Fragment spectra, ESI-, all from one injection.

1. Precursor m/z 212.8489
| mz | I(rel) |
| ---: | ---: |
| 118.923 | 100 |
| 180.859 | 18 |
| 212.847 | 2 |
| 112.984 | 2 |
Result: Reads as inorganic or metal-containing ion. The spectrum may be mixed. RT = 1143 s CE 21.5.

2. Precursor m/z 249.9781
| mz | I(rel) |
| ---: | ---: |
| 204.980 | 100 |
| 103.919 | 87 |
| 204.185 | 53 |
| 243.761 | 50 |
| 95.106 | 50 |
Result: Reads as inorganic or metal-containing ion. The spectrum may be mixed. RT = 1294 s CE 21.5.

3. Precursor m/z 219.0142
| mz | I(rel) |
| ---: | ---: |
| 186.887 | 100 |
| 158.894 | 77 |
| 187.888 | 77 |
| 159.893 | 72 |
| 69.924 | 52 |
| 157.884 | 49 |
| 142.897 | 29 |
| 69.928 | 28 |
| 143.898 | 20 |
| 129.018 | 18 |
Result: Reads as inorganic or metal-containing ion. The spectrum may be mixed. RT = 1502 s CE 21.5.

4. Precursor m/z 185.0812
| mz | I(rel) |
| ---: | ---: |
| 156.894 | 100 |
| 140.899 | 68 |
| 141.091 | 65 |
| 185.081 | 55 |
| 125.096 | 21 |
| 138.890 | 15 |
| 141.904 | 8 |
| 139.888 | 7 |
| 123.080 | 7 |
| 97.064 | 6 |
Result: Neutral losses: CO2 to 141.091. No formula scored well. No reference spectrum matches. The spectrum may be mixed. RT = 1519 s CE 21.5.

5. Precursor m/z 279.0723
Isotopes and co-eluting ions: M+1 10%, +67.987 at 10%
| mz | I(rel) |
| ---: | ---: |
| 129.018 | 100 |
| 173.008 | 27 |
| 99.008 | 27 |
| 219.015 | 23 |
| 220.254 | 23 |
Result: Best ion formula, uncertain: C10H15O9-. RT = 1472 s CE 21.5.

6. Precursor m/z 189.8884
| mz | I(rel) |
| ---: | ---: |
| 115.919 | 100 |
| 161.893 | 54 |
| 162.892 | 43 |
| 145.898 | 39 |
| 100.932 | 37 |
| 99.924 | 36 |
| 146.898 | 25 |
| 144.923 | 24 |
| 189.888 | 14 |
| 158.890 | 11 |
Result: Reads as inorganic or metal-containing ion. The spectrum may be mixed. RT = 1271 s CE 21.5.

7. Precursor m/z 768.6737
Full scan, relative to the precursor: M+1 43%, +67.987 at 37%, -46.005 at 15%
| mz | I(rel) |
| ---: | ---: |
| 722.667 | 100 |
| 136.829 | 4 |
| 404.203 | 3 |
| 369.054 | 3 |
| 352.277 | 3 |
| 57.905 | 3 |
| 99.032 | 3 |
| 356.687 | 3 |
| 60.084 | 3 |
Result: Best ion formula, uncertain: C46H90NO7-. RT = 1478 s CE 21.5.
Peak assignments: 722.667: C45H88NO5- loss of CH2O2

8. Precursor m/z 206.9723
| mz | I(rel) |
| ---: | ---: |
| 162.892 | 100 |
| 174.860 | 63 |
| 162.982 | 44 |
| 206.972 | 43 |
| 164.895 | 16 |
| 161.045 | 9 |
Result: Reads as inorganic or metal-containing ion. The spectrum may be mixed. RT = 1180 s CE 21.5.

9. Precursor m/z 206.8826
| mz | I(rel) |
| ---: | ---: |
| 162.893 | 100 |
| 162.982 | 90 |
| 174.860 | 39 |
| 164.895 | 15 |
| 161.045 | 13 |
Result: Reads as inorganic or metal-containing ion. The spectrum may be mixed. RT = 1033 s CE 21.5.

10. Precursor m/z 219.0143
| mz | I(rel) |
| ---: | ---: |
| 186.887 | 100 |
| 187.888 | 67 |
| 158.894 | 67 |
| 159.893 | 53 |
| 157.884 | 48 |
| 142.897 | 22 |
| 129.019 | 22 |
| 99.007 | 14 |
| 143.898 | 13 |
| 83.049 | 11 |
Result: Reads as inorganic or metal-containing ion. The spectrum may be mixed. RT = 1612 s CE 21.5.

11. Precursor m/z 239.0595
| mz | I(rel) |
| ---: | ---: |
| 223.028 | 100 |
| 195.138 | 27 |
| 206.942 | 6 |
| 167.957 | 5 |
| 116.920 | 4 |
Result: Candidate ion formulas, none certain: C8H15O6S- (46% of fragment height). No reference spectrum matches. The spectrum may be mixed. RT = 1070 s CE 21.5.

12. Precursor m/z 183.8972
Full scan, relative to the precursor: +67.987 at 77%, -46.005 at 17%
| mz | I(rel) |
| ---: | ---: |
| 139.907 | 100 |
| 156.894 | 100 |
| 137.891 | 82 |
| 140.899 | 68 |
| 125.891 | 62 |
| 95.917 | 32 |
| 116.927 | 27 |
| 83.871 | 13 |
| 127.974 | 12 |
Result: Reads as inorganic or metal-containing ion. RT = 1443 s CE 21.5.

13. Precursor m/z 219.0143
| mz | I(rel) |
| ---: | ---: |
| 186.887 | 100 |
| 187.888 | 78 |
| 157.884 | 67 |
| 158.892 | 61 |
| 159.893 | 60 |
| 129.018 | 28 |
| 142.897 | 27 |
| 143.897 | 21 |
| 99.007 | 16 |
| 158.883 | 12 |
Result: Reads as inorganic or metal-containing ion. The spectrum may be mixed. RT = 1570 s CE 21.5.

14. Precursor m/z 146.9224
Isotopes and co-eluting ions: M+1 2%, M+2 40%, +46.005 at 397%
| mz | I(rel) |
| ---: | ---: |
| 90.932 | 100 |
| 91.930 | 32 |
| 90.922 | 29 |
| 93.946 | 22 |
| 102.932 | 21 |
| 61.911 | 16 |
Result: Reads as inorganic or metal-containing ion. RT = 1488 s CE 21.5.

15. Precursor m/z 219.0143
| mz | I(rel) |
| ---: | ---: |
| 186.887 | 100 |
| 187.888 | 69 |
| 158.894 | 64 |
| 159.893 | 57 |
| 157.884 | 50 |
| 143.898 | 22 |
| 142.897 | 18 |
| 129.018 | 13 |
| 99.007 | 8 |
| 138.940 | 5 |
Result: Reads as inorganic or metal-containing ion. The spectrum may be mixed. RT = 1650 s CE 21.5.

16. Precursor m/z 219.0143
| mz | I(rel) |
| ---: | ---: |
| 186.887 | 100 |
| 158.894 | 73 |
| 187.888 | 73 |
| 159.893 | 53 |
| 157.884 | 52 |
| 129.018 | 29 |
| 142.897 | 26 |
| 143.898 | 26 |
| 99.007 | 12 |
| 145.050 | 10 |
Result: Reads as inorganic or metal-containing ion. The spectrum may be mixed. RT = 1060 s CE 21.5.

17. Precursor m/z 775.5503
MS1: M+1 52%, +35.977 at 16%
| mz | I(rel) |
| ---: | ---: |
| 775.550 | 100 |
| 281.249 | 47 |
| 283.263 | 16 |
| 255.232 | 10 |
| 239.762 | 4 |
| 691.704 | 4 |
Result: Ion C42H80O10P-, likely [M-H]- of C42H81O10P; structure open. Class: Glycerophospholipids. RT = 1019 s CE 21.5.
Peak assignments: 775.550: C42H80O10P- precursor; 281.249: C18H33O2-; 255.232: C16H31O2-

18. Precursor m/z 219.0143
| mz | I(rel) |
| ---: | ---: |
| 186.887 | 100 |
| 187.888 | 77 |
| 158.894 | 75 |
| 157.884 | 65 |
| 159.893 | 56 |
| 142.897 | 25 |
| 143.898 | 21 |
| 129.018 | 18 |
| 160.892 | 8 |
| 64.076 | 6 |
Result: Reads as inorganic or metal-containing ion. The spectrum may be mixed. RT = 1439 s CE 21.5.

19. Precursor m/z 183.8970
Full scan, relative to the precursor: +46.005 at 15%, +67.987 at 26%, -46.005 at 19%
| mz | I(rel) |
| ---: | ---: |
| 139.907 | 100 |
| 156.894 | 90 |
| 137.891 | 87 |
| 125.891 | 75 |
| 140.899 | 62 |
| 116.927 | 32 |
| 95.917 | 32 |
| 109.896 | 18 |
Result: Reads as inorganic or metal-containing ion. RT = 997 s CE 21.5.

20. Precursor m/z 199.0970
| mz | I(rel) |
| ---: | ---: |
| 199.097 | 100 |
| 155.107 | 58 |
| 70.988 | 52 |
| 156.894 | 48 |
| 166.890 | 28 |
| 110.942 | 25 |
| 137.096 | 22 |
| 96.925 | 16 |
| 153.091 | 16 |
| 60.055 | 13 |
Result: Neutral losses: CO2 to 155.107. No formula scored well. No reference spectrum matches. The spectrum may be mixed. RT = 1011 s CE 21.5.

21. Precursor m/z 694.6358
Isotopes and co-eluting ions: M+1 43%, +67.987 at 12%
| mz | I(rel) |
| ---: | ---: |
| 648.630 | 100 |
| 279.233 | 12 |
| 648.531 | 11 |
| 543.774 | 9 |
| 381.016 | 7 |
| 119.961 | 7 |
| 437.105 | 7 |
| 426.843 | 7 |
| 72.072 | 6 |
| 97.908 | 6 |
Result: Ion formula C43H84NO5-; adduct and structure open. This scan alone may not settle the call. RT = 1401 s CE 21.5.
Peak assignments: 648.630: C42H82NO3- loss of CH2O2; 279.233: C18H31O2-

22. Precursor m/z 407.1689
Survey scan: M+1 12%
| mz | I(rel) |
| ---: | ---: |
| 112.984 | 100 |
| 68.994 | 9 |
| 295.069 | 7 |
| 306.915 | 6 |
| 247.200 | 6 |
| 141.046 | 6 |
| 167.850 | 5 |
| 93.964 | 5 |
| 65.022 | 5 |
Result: Ion formula C19H26F3O6-; adduct and structure open. This ion alone may not settle the call. RT = 1337 s CE 21.5.

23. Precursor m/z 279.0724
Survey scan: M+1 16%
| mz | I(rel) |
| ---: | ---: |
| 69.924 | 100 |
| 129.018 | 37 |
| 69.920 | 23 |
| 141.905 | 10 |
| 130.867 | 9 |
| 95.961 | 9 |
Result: Ion formula C10H15O9-; adduct and structure open. Much of the strong signal is not assigned to this ion. RT = 1160 s CE 21.5.

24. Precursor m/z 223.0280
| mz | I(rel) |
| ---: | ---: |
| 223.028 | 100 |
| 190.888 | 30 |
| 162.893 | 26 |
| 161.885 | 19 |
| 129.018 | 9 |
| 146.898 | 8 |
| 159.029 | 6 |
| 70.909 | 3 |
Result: Reads as inorganic or metal-containing ion. The spectrum may be mixed. RT = 976 s CE 21.5.

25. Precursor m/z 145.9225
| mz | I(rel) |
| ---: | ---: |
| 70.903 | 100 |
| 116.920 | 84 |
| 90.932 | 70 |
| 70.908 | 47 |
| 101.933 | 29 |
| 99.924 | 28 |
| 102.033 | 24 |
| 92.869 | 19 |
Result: Reads as inorganic or metal-containing ion. The spectrum may be mixed. RT = 1490 s CE 21.5.

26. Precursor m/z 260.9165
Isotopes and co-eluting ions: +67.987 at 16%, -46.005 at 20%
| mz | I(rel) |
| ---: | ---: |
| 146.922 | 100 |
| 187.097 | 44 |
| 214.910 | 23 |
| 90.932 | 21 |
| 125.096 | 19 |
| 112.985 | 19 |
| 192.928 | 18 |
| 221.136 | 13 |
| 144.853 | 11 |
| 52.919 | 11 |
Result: Reads as inorganic or metal-containing ion. RT = 1481 s CE 21.5.

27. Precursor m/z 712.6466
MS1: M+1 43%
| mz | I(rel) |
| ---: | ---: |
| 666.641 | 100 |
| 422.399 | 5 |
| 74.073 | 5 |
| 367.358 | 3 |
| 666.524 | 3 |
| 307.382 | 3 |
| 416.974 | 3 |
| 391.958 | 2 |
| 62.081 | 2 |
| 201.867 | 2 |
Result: Neutral losses: CH2O2 to 666.641. Candidate ion formulas, none certain: C43H86NO6- (41% of fragment height). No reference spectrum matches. RT = 1424 s CE 21.5.

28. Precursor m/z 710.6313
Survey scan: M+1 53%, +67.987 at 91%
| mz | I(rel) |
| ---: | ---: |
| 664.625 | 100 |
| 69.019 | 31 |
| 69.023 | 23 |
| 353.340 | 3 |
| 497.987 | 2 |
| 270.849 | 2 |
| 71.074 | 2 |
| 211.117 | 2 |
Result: Best ion formula, uncertain: C43H84NO6-. RT = 1345 s CE 21.5.
Peak assignments: 664.625: C42H82NO4- loss of CH2O2

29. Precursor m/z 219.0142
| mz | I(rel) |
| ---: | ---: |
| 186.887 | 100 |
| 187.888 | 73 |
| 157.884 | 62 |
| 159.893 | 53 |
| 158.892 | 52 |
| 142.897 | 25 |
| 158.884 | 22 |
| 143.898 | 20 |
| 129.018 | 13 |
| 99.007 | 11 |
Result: Reads as inorganic or metal-containing ion. The spectrum may be mixed. RT = 1110 s CE 21.5.

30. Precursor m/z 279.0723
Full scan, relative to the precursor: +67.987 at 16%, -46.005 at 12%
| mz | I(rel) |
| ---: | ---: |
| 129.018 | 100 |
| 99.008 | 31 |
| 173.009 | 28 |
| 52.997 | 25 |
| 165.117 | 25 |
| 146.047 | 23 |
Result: No formula scored well. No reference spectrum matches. RT = 1375 s CE 21.5.

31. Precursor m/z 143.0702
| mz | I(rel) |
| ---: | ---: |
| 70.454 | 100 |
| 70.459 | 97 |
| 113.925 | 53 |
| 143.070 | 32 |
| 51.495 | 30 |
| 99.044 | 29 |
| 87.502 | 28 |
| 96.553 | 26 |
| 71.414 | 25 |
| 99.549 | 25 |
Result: Reads as inorganic or metal-containing ion. This scan alone may not settle the call. The spectrum may be mixed. RT = 1628 s CE 21.5.

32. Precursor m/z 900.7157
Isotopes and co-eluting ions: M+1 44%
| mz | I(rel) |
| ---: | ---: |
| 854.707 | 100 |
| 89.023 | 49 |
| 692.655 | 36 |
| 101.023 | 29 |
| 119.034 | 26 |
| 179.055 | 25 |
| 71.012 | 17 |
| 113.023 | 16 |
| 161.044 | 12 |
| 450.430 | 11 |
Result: Ion C51H98NO11-, likely [M+HCOO]- of C50H97NO9; structure open. RT = 1401 s CE 21.5.

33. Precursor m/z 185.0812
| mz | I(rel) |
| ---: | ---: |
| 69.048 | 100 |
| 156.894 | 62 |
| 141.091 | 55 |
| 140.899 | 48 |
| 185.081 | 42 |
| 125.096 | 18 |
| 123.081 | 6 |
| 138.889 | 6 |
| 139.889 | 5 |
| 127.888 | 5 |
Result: Neutral losses: CO2 to 141.091. No formula scored well. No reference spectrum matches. The spectrum may be mixed. RT = 1401 s CE 21.5.

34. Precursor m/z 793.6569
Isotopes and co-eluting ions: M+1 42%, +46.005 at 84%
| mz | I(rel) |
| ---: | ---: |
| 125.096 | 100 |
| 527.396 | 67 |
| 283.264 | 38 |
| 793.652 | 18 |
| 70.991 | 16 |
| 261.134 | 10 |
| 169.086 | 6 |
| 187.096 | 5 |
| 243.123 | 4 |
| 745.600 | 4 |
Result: Ion formula C48H89O8-; adduct and structure open. RT = 1475 s CE 21.5.

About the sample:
Sample origin: Solanum lycopersicum
Instrument: Thermo Q Exactive Plus Orbitrap
Preparation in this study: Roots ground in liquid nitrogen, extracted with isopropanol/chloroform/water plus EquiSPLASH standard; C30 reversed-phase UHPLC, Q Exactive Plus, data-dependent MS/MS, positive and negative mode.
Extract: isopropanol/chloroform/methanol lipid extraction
Treatment: hypoxia (48 h waterlogging)
Strain: Moneymaker
Material: roots
Method: C30 reversed phase, negative mode
Study: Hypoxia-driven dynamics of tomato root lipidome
